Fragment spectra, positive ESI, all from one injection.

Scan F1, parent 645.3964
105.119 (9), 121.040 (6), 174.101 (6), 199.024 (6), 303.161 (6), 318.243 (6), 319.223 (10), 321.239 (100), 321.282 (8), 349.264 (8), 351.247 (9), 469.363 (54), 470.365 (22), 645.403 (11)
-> Best ion formula, uncertain: C35H58NaO9+. A better scan would help confirm this. Observed at 7.8 min.

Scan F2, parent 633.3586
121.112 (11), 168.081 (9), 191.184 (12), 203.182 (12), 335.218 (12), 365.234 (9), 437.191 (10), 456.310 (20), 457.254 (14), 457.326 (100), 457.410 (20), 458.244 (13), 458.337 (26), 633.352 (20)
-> C33H54NaO10+; most likely C33H54O10 as [M+Na]+. No structure assigned. A better scan would help confirm this. Observed at 6.4 min.

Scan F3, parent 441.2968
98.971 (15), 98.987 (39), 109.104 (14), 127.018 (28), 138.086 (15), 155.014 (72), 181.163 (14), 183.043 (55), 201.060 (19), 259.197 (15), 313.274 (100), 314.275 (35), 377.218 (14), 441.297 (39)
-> Tentatively Maxacalcitol, C=C1C(=CC=C2CCCC3(C)C2CCC3C(C)OCCC(C)(C)O)CC(O)CC1O (C26H42O4, [M+Na]+). Some main peaks are unassigned, so the spectrum may be mixed. Observed at 7.9 min.

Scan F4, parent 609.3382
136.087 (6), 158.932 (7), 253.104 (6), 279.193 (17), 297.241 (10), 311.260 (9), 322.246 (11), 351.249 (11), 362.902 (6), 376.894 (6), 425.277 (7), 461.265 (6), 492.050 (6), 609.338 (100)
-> [M+Na]+ of C34H50O8; a weak lead is Cc1cc(CCC(=O)OCCOCCOCCOC(=O)CCc2cc(C)c(O)c(C(C)(C)C)c2)cc(C(C)(C)C)c1O or something close to it. Another ion of the same compound would help confirm this. Observed at 7.9 min.

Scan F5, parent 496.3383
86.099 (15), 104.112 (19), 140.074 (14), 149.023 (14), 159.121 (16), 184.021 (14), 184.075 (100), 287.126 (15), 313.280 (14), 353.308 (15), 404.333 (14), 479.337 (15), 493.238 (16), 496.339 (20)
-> Assigned ions: 287.126 C10H24O7P+, 184.075 C12H10NO+, 149.023 C8H5O3+. Composition C24H51NO7P+; not identified further. Observed at 7.2 min.

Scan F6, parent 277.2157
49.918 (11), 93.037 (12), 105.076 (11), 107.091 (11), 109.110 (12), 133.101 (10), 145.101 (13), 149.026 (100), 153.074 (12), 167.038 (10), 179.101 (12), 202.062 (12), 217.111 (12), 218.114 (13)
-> Fragments: 145.101 C11H13+, 133.101 C10H13+. Best ion formula, uncertain: C18H29O2+. Some main peaks are unassigned, so the spectrum may be mixed. Observed at 8.0 min.

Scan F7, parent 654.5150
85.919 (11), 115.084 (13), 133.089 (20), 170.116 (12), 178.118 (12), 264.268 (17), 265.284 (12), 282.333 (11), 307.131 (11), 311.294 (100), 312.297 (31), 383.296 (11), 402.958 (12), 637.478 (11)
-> Main product ions: 311.294 C20H39O2+, 264.268 C18H34N+. C34H72NO10+; most likely C34H68O10 as [M+NH4]+. No structure assigned. Observed at 9.6 min.

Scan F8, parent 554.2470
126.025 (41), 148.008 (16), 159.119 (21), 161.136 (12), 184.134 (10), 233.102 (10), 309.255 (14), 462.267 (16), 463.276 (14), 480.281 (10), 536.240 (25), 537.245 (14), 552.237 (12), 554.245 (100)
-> No annotation. Observed at 4.3 min.

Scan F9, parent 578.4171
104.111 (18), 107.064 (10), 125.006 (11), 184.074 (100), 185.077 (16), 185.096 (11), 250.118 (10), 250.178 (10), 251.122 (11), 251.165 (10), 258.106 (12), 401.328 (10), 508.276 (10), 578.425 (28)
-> Main product ions: 251.165 C15H23O3+, 185.096 C13H13O+, 184.074 C5H15NO4P+. Likely the lipid LPC 22:1 or its isomer PC O-22:1 (C30H60NO7P, [M+H]+). Observed at 8.4 min.

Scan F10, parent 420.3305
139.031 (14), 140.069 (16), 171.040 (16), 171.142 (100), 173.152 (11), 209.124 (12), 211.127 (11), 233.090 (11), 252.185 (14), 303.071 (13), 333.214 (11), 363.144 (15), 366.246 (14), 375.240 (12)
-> Best ion formula, uncertain: C22H46NO6+. A better scan would help confirm this. Some main peaks are unassigned, so the spectrum may be mixed. Observed at 8.7 min.

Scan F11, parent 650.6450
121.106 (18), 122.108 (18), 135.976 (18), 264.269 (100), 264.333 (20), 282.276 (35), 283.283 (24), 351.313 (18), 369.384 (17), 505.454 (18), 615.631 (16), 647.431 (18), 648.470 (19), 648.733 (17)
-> A weak lead: Cer 42:1;O2, C42H83NO3, [M+H]+. Some main peaks are unassigned, so the spectrum may be mixed. Observed at 10.5 min.

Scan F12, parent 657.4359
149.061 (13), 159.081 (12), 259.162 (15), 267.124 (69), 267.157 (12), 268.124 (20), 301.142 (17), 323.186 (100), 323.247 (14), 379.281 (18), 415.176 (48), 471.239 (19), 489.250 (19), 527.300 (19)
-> Tentatively CC(C)(C)c1cc(CCC(=O)OCC(CO)(CO)COC(=O)CCc2cc(C(C)(C)C)c(O)c(C(C)(C)C)c2)cc(C(C)(C)C)c1O (C39H60O8, [M+H]+). Class: Benzene and substituted derivatives. A better scan would help confirm this. Observed at 8.6 min.
Possible structures for C39H60O8 [M+H]+ (probability): CC(C)(C)c1cc(CCC(=O)OCC(CO)(CO)COC(=O)CCc2cc(C(C)(C)C)c(O)c(C(C)(C)C)c2)cc(C(C)(C)C)c1O, p=57%; CC(C)(C)c1cc(CCC(=O)OCC(C)(COC(=O)CCc2cc(C(C)(C)C)c(O)c(C(C)(C)C)c2)C(O)O)cc(C(C)(C)C)c1O, p=5%; not listed, p=38%

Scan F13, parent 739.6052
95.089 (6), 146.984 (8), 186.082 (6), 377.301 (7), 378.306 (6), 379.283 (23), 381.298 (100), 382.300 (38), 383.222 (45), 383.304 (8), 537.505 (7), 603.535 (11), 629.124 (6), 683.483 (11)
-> Best ion formula, uncertain: C42H84NaO8+. A better scan would help confirm this. Observed at 9.2 min.

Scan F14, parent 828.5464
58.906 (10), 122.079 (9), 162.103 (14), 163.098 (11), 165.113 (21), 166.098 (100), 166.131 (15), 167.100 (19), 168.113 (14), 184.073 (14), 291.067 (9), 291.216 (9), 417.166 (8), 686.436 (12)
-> Best ion formula, uncertain: C46H80NNaO8P+. Another ion of the same compound would help confirm this. Observed at 10.6 min.

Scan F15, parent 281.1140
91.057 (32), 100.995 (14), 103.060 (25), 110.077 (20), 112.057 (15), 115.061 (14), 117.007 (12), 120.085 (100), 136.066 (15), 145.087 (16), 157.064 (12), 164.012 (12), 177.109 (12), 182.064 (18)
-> Fragments with one fitting formula: 145.087 C7H13O3+. Observed at 2.5 min.

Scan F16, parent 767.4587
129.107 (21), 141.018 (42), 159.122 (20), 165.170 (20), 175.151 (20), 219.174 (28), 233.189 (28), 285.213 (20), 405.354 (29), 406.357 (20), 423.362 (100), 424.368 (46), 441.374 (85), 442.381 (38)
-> Peaks explained: 441.374 C30H49O2+, 423.362 C30H47O+. Best ion formula, uncertain: C41H67O13+. Observed at 5.7 min.

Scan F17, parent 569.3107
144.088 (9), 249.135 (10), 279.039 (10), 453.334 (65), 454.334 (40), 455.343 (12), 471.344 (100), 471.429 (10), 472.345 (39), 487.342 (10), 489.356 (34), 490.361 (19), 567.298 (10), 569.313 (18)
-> C28H50NaO8S+; most likely C28H50O8S as [M+Na]+. No structure assigned. Observed at 5.5 min.

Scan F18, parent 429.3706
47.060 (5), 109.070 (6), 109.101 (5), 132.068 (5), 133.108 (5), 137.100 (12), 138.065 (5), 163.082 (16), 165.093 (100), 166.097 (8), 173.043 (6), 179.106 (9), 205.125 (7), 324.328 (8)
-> Fragments: 179.106 C11H15O2+, 109.101 C8H13+. Best ion formula, uncertain: C29H49O2+. Some main peaks are unassigned, so the spectrum may be mixed. Observed at 7.8 min.

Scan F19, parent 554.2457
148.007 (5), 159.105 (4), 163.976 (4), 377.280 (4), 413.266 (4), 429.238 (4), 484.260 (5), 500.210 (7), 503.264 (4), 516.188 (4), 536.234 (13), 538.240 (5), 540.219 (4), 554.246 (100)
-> Precursor loses H2O to 536.234. Observed at 4.8 min.

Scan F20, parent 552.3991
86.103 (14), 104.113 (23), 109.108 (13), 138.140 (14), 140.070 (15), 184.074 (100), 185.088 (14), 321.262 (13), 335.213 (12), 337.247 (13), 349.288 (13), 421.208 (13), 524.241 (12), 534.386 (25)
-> Best ion formula, uncertain: C28H59NO7P+. A better scan would help confirm this. Observed at 8.3 min.

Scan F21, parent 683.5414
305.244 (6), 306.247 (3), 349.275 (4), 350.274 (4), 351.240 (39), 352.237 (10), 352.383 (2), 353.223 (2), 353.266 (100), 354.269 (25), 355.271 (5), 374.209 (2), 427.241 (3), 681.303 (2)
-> Best ion formula, uncertain: C38H76NaO8+. A better scan would help confirm this. Observed at 8.5 min.

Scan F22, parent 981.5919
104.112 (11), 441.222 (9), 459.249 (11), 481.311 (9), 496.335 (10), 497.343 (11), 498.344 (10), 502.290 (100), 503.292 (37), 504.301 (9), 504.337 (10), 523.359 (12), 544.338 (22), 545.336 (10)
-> A weak lead: LPE 18:1, C23H46NO7P, [2M+Na]+. Another ion of the same compound would help confirm this. Observed at 6.9 min.

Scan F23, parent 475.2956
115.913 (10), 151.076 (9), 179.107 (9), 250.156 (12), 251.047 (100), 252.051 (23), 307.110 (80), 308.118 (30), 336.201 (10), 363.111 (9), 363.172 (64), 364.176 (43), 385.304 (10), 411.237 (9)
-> Fragment formulas: 363.172 C20H28O4P+, 307.110 C16H20O4P+, 251.047 C12H12O4P+. Best ion formula, uncertain: C28H44O4P+. Class: Organic phosphoric acids and derivatives. Observed at 8.6 min.
Possible structures for C28H43O4P [M+H]+ (probability): bis(4-tert-butylphenyl) 2-ethylhexyl phosphate, CCCCC(CC)COP(=O)(Oc1ccc(C(C)(C)C)cc1)Oc1ccc(C(C)(C)C)cc1, p=30%; CC(C)(C)CC(C)(C)c1ccc(OP(=O)(O)Oc2ccc(C(C)(C)CC(C)(C)C)cc2)cc1, p=23%; bis(2,4-ditert-butylphenyl) hydrogen phosphate, CC(C)(C)c1ccc(OP(=O)(O)Oc2ccc(C(C)(C)C)cc2C(C)(C)C)c(C(C)(C)C)c1, p=4%; not listed, p=43%

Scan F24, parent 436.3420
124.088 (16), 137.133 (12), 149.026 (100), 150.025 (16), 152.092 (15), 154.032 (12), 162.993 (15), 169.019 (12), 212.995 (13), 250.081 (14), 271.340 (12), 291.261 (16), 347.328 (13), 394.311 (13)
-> Fragments: 152.092 C5H14NO4+, 137.133 C10H17+. Best ion formula, uncertain: C26H46NO4+. Observed at 9.9 min.

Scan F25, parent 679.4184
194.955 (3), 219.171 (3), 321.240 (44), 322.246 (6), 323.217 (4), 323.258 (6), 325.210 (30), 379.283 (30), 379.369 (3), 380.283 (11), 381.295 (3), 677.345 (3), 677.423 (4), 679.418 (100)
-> Tentatively CC(C)(C)c1cc(CCC(=O)OCC(CO)(CO)COC(=O)CCc2cc(C(C)(C)C)c(O)c(C(C)(C)C)c2)cc(C(C)(C)C)c1O (C39H60O8, [M+Na]+). Another ion of the same compound would help confirm this. Observed at 8.6 min.

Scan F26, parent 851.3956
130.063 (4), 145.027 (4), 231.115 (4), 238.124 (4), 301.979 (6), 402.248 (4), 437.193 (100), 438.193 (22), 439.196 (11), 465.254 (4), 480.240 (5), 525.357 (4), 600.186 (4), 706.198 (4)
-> Best ion formula, uncertain: C48H60NaO12+. A better scan would help confirm this. Observed at 6.1 min.

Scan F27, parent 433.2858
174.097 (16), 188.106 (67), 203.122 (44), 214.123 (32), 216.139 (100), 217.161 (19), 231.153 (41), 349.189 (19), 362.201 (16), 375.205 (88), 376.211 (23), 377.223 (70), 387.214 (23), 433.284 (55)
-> Best ion formula, uncertain: C28H37N2O2+. A better scan would help confirm this. Observed at 9.4 min.

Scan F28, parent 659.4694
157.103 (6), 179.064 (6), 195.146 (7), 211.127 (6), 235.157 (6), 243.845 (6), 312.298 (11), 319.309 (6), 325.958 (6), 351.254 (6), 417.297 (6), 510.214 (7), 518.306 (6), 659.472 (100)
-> Best ion formula, uncertain: C34H68NaO10+. Another ion of the same compound would help confirm this. Observed at 9.6 min.

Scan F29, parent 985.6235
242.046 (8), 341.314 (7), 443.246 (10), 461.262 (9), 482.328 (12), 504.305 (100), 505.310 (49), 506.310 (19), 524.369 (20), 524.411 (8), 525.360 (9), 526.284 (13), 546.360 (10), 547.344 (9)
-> Best ion formula, uncertain: C46H96N2NaO14P2+. A better scan would help confirm this. Observed at 7.4 min.

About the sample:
Source: Mus musculus
MS platform: maXis
Extract: ethanol-water (9:1)
Health: healthy
Genotype: germ free
Sex: female
Method: extraction ethanol-water (9:1); C18 positive ESI
Study: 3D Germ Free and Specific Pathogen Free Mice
Keywords: mouse
MassIVE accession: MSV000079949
